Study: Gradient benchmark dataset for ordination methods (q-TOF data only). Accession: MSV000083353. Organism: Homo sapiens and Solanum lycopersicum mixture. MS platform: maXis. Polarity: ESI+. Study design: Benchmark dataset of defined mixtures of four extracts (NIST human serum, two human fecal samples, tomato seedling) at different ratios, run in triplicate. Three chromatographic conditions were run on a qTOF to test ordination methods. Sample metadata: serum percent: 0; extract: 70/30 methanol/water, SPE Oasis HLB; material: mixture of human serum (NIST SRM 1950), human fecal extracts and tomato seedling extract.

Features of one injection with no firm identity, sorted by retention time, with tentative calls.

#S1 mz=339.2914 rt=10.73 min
337.2046 104
317.1927 73
261.2597 66
229.0190 109
205.1953 72 C15H25+ (C6H14O3 lost)
201.0084 88
193.1922 77
174.9800 101
170.9935 83
167.0343 80
165.0261 82
157.0162 101
149.1308 280
137.1340 67
136.1234 119
135.1171 408 C10H15+
123.1202 87
121.1014 411 C9H13+
119.0879 109
109.0997 88
108.0829 70
107.0861 406 C8H11+
105.0681 118
95.0857 225 C7H11+
94.0711 150
93.0708 999 C7H9+
91.0546 238 C7H7+
79.0567 116
Best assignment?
A weak lead: MG 18:1, C21H40O4, [M+H-H2O]+. This ion alone may not settle the call. (p = 0.51)

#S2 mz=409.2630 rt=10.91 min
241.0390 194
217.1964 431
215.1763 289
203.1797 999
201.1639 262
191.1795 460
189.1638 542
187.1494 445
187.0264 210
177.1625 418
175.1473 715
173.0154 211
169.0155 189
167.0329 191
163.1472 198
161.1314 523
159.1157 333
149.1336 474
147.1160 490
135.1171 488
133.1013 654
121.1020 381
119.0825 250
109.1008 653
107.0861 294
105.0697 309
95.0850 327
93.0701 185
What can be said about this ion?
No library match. No confident formula. By mass alone: 135.1171 C10H15+, 133.1013 C10H13+, 121.1020 C9H13+, 109.1008 C8H13+, 107.0861 C8H11+, 105.0697 C8H9+, 95.0850 C7H11+, 93.0701 C7H9+.

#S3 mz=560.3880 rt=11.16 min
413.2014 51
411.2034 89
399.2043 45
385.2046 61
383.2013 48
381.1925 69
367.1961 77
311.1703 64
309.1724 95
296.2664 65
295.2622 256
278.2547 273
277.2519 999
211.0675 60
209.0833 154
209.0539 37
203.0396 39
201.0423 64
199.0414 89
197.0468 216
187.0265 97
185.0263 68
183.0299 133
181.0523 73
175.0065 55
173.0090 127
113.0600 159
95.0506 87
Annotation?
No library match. No confident formula. By mass alone: 173.0090 C6H5O6+, 113.0600 C6H9O2+.

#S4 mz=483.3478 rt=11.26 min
483.3446 999 precursor
481.3693 116
467.3452 56
466.3356 105
465.3322 469 C29H46NaO3+ (H2O lost)
411.3087 44
395.7016 46
374.1986 39
353.1762 39
351.2108 40
339.2901 49 C21H39O3+ (C8H9NaO lost)
335.2542 50
321.2747 42
310.1671 47
284.1913 41
277.1787 47
247.1051 46
219.1013 44 C13H15O3+
215.1845 41
207.0350 40
201.1605 52
191.1853 38
179.0699 50 C10H11O3+
165.9753 57
154.0812 42
149.0965 82 C10H13O+
137.0945 56 C7H14NaO+
109.1015 74 C8H13+
Annotation?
C29H48NaO4+; most likely C29H48O4 as [M+Na]+. No structure assigned. This ion alone may not settle the call. (p = 0.76)

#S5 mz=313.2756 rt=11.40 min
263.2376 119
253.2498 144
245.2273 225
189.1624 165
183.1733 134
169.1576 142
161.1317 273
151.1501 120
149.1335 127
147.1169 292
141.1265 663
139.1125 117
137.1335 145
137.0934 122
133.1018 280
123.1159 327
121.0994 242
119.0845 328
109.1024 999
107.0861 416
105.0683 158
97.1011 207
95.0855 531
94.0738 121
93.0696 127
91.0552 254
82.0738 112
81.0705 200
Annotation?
Best ion formula, uncertain: C19H37O3+. This ion alone may not settle the call.

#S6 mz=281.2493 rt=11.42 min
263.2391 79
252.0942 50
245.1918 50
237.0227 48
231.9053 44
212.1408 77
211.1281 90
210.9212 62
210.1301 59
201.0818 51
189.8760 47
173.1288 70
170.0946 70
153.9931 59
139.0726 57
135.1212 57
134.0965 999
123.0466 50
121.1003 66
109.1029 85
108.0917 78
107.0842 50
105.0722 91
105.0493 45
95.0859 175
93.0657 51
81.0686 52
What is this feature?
Best ion formula, uncertain: C18H33O2+. Some main peaks are unassigned, so the spectrum may be mixed.

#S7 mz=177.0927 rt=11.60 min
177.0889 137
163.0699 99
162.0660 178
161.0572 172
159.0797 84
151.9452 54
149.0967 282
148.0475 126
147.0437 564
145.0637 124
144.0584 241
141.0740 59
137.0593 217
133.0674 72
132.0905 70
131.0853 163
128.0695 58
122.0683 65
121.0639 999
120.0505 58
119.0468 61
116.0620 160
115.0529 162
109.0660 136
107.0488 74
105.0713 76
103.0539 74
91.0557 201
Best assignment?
Best ion formula, uncertain: C11H13O2+. May be an in-source fragment.

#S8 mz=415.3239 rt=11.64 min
413.3159 638
400.3304 224
395.3047 233
315.2109 130
300.1792 154
272.2089 117
271.2065 955 C19H27O+ (C8H16O2 lost)
270.2098 197
255.2109 140 C19H27+ (C8H16O3 lost)
254.1962 219
253.1956 999 C19H25+ (C8H18O3 lost)
213.1418 106
197.1337 186 C15H17+
187.1202 307
177.0910 559 C11H13O2+
175.1175 120
173.1332 110 C13H17+
163.0764 130 C10H11O2+
159.1166 220 C12H15+
157.1015 546 C12H13+
152.0368 157
147.1168 326 C11H15+
145.1032 153
138.0645 145
137.0595 414 C8H9O2+
136.0379 526
133.1032 111
121.1010 161 C9H13+
Which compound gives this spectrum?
Likely diosgenin, CC1CCC2(OC1)OC1CC3C4CC=C5CC(O)CCC5(C)C4CCC3(C)C1C2C or a close isomer (C27H42O3, [M+H]+). (p = 0.82).
Candidates for C27H42O3 [M+H]+, with the chance of each: 0.24 diosgenin, CC1CCC2(OC1)OC1CC3C4CC=C5CC(O)CCC5(C)C4CCC3(C)C1C2C; 0.15 Pseudodiosgenin, CC1=C(CCC(C)CO)OC2CC3C4CC=C5CC(O)CCC5(C)C4CCC3(C)C12; 0.08 CC1CCC2(OC1)OC1CC3C4CC(O)C5CC=CCC5(C)C4CCC3(C)C1C2C; 0.05 CC1CCC2(OC1)OC1CC3C4CC=C5CC(O)CCC5(C)C4CCC3C1(C)C2C; 0.48 none of these

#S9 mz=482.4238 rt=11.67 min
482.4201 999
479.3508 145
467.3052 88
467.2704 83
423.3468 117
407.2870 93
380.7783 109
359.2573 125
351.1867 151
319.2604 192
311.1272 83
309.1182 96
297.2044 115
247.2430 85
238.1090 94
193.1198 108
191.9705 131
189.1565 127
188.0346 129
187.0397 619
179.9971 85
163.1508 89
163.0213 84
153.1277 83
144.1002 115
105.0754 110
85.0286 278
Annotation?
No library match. No confident formula. Precursor loses C3H9N to 423.3468. By mass alone: 153.1277 C10H17O+, 85.0286 C4H5O2+.

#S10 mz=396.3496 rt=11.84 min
386.2346 43
377.3576 45
269.2233 43
265.2566 130
252.0733 53
247.2447 62
221.9082 50
211.0864 51
209.0564 42
203.0148 40
198.1861 41 C12H24NO+ (C12H22O2 lost)
190.9994 48
179.1744 41
175.1499 43
172.0345 44
171.9160 46
153.1192 47
151.1424 56
139.1149 45
135.1176 198 C10H15+
132.1022 999 C6H14NO2+
121.1010 117 C9H13+
111.0810 42 C7H11O+
109.1005 108 C8H13+
94.0743 42
93.0721 43
86.0974 885 C5H12N+
79.0571 74
Identity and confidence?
Likely the lipid FA 18:1 amide of leucine (C24H45NO3, [M+H]+). A better scan would help confirm this. (p = 0.85)

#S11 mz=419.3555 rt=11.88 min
401.3378 34
400.3320 64
255.2106 22
192.1106 35
191.1074 308 C12H15O2+
178.0945 113
177.0909 952 C11H13O2+
175.0755 25
164.0793 20
163.0752 184 C10H11O2+
161.0611 32
152.0344 27
151.0763 22
150.0663 52
149.0961 38
138.0657 184
137.0597 999 C8H9O2+
136.0510 114
121.0648 23
109.0653 49 C7H9O+
What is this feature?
Tentatively Cc1cc(O)cc2c1OC(C)(CCCC(C)CCCC(C)CCCC(C)CO)CC2 or a related isomer (C27H46O3, [M+H]+). (p = 0.52).
Candidates for C27H46O3 [M+H]+, with the chance of each: 0.49 Cc1cc(O)cc2c1OC(C)(CCCC(C)CCCC(C)CCCC(C)CO)CC2; 0.51 none of these

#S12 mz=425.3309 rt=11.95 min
287.2743 407 C21H35+ (C4H10O5 lost)
217.1938 138
205.1923 225
205.1212 201
203.1820 212
191.1817 156
189.1653 365
175.1483 498 C13H19+
173.1303 162
165.0934 369
163.1497 237
161.1327 363 C12H17+
159.1146 170
149.1327 371 C11H17+
149.1004 156
147.1160 441
137.1294 169
135.1160 654
133.1003 478
123.1178 202 C9H15+
121.1013 782 C9H13+
119.0864 429 C9H11+
109.1017 689 C8H13+
107.0857 535 C8H11+
105.0704 612 C8H9+
95.0859 999 C7H11+
93.0690 416
91.0556 229
Annotation?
Best ion formula, uncertain: C25H45O5+. A better scan would help confirm this. (p = 0.73)

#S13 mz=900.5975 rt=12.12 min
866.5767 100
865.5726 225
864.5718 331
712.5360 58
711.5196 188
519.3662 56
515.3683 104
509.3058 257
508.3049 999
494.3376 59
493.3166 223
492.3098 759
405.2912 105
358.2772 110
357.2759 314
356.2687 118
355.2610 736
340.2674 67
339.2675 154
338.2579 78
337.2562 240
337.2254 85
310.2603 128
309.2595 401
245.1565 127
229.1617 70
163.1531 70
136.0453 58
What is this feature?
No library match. No confident formula. Precursor loses 2 H2O to 864.5718.

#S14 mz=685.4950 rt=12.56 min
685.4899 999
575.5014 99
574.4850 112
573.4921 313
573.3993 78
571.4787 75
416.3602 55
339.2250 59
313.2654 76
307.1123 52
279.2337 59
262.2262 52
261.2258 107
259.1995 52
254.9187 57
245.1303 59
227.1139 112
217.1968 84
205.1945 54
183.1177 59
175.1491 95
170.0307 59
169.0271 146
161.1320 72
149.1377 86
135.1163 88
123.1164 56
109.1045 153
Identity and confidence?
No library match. No confident formula. By mass alone: 161.1320 C12H17+, 135.1163 C10H15+, 123.1164 C9H15+.

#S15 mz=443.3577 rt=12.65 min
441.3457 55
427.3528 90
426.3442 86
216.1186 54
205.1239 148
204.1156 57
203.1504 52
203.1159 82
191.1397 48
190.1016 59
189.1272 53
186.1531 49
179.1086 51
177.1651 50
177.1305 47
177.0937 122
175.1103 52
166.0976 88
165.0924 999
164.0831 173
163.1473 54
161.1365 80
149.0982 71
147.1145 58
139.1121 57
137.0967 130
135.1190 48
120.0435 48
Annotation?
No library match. No confident formula. By mass alone: 139.1121 C9H15O+, 137.0967 C9H13O+.
